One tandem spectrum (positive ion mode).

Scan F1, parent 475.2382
    473.225 ... 24
    362.154 ... 27 <C14H24N3O8+>
    247.129 ... 42 <C10H19N2O5+>
    223.112 ... 19
    222.111 ... 61 <C12H16NO3+>
    201.121 ... 33 <C9H17N2O3+>
    193.088 ... 27
    162.064 ... 21
    161.060 ... 100 <C10H9O2+>
    110.069 ... 24
Result: Best ion formula, uncertain: C20H35N4O9+. A better scan would help confirm this. Eluted at 184 s.

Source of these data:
Organisms in the study include: Homo sapiens, Rattus norvegicus
Instrument: maXis
Preparation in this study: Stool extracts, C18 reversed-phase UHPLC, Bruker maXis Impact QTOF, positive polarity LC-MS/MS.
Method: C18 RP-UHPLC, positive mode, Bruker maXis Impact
Material: stool
Study: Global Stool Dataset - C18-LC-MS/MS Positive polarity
Tags: Stool
MassIVE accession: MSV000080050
